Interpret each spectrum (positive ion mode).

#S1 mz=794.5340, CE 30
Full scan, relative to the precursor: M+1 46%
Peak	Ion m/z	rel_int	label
1	86.097	8	C5H12N+
2	104.107	2
3	125.000	4	C2H6O4P+
4	184.074	100	C5H15NO4P+
5	794.534	10	C44H77NO9P+ precursor
-> Probably PC 36:6;O, C44H76NO9P, as [M+H]+. Confidence 0.87. tR 3.2 min.

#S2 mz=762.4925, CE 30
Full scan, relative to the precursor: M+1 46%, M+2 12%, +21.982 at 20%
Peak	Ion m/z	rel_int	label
1	81.070	4	C6H9+
2	95.086	5	C7H11+
3	111.044	8	C6H7O2+
4	137.060	48	C8H9O2+
5	147.117	3
6	161.096	4
7	203.180	7	C15H23+
8	231.175	13	C16H23O+
9	249.185	14	C16H25O2+
10	277.180	85	C17H25O3+
11	295.191	10	C17H27O4+
12	313.274	4	C19H37O3+
13	320.222	9	C19H30NO3+
14	351.216	3
15	589.447	100	C36H61O6+
16	621.473	83	C37H65O7+
17	730.466	11	C38H69NO10P+ (CH4O lost)
18	762.492	4	C39H73NO11P+ precursor
-> Tentatively CCCCCCCCCCCCCC(=O)OCC(COP(=O)(O)OCCN)OC(=O)CCCC=CCC1C(O)CC(O)C1C=CC(O)CCCCC or a related isomer (C39H72NO11P, [M+H]+). This ion alone may not settle the call. Confidence 0.51. tR 3.2 min.

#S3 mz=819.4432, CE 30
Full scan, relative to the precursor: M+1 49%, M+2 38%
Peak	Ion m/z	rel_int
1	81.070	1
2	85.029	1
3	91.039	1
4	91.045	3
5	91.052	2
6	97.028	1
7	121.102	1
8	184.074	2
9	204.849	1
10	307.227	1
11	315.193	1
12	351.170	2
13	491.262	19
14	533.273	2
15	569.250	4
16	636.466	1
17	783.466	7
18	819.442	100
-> Precursor loses HCl to 783.466. Small ions: 91.039 C3H7O3+. tR 3.3 min.

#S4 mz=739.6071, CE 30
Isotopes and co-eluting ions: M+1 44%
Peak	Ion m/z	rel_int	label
1	381.298	100	C21H42NaO4+
-> Probably MG 18:0, C21H42O4, as [2M+Na]+. This ion alone may not settle the call. Confidence 0.70. tR 3.3 min.

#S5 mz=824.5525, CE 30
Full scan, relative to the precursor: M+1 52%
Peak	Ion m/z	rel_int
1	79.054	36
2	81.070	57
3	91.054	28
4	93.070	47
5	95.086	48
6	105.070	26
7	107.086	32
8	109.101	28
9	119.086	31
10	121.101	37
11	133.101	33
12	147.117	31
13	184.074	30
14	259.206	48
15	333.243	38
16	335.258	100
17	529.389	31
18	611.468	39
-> Small ions: 147.117 C11H15+, 133.101 C10H13+, 119.086 C9H11+, 109.101 C8H13+, 107.086 C8H11+, 105.070 C8H9+, 95.086 C7H11+, 93.070 C7H9+, 91.054 C7H7+, 81.070 C6H9+, 79.054 C6H7+. tR 3.3 min.

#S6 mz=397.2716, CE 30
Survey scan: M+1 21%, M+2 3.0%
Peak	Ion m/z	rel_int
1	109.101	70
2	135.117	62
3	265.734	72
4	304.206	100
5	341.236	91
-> Composition C21H42KO4+; not identified further. This ion alone may not settle the call. tR 3.3 min.

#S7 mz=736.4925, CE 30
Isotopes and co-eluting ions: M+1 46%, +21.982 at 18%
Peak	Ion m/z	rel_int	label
1	79.054	3
2	81.070	9	C6H9+
3	91.054	2
4	93.070	5	C7H9+
5	95.086	8	C7H11+
6	98.060	2
7	105.070	2
8	107.086	3
9	109.101	4	C8H13+
10	119.086	2
11	121.101	3
12	123.117	2
13	133.101	2
14	135.117	2
15	304.264	100	C20H34NO+
16	335.258	39	C21H35O3+
17	378.289	3
18	595.473	6	C39H63O4+
-> Likely LNAPE 36:6|LNAPE 18:3/N-18:3, CCC=CCC=CCC=CCCCCCCCC(=O)NCCOP(=O)(O)OCC(O)COC(=O)CCCCCCCC=CCC=CCC=CCC or a close isomer (C41H70NO8P, [M+H]+). Confidence 0.79. tR 3.3 min.
Possible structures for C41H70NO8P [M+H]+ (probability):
LNAPE 36:6|LNAPE 18:3/N-18:3, CCC=CCC=CCC=CCCCCCCCC(=O)NCCOP(=O)(O)OCC(O)COC(=O)CCCCCCCC=CCC=CCC=CCC (0.79)
other (0.21)

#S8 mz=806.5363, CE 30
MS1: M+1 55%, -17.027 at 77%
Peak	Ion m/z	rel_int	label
1	81.070	22	C6H9+
2	93.070	12	C7H9+
3	95.086	13	C7H11+
4	107.086	10	C8H11+
5	109.065	11	C7H9O+
6	119.086	11	C9H11+
7	121.101	11
8	133.101	13	C10H13+
9	175.148	14	C13H19+
10	184.074	100	C5H15NO4P+
11	219.174	16	C15H23O+
12	275.201	25	C18H27O2+
13	331.263	33	C22H35O2+
14	335.258	44	C21H35O3+
15	349.237	11	C21H33O4+
16	387.290	47	C25H39O3+
17	609.452	57	C39H61O5+
18	665.515	94	C43H69O5+
-> Ion formula probably C45H77NO9P+. This scan alone may not settle the call. Confidence 0.82. tR 3.3 min.

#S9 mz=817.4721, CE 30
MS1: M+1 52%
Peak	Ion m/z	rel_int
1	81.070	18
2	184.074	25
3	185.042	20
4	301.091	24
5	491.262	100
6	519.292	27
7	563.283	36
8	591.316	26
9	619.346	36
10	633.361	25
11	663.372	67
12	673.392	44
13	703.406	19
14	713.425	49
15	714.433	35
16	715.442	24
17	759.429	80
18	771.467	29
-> Precursor loses CH2O2 to 771.467. Small ions: 81.070 C6H9+. tR 3.3 min.

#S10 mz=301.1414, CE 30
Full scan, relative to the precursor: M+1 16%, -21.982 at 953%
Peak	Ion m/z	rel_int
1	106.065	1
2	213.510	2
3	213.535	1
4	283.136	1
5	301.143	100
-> Composition C16H22NaO4+; not identified further. This ion alone may not settle the call. tR 3.3 min.

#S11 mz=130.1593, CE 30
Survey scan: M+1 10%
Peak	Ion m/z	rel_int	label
1	74.097	10	C4H12N+ (C4H8 lost)
2	88.112	50	C5H14N+ (C3H6 lost)
3	130.159	100	C8H20N+ precursor
-> Composition C8H20N+; not identified further. Likely class: Organonitrogen compounds. Confidence 1.00. tR 3.3 min.

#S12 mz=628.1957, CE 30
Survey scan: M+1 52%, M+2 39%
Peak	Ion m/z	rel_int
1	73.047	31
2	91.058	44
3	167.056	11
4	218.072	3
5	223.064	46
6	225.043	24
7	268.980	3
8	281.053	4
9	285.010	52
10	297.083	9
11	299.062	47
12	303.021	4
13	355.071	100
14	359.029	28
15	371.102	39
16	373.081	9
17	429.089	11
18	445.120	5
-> Likely siloxane background ion. Confidence 0.95. tR 3.3 min.

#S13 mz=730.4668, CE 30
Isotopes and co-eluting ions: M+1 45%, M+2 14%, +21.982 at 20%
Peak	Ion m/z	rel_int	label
1	71.086	3
2	81.070	4	C6H9+
3	95.086	4	C7H11+
4	109.101	3
5	111.044	8	C6H7O2+
6	137.060	43	C8H9O2+
7	147.117	3
8	161.096	4
9	203.180	6	C15H23+
10	231.175	12	C16H23O+
11	249.185	13	C16H25O2+
12	277.180	61	C17H25O3+
13	295.191	7	C17H27O4+
14	313.274	4
15	320.222	7	C19H30NO3+
16	351.216	3
17	589.447	100	C36H61O6+
18	730.474	4	C38H69NO10P+ precursor
-> Ion formula probably C38H69NO10P+. Confidence 0.84. tR 3.3 min.

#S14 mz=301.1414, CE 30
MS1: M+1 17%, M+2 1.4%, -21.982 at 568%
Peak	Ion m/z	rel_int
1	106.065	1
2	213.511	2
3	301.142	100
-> Composition C16H22NaO4+; not identified further. This ion alone may not settle the call. tR 3.4 min.

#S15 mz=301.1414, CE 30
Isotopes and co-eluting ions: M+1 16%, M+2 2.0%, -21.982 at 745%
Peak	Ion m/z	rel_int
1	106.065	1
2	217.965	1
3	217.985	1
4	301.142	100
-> Composition C16H22NaO4+; not identified further. This ion alone may not settle the call. tR 3.4 min.

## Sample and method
Organism: Arabidopsis thaliana
MS platform: Thermo Q Exactive HF hybrid Orbitrap
This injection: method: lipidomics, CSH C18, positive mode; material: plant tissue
Data set: Arabidopsis Nit1 knockout metabolomics
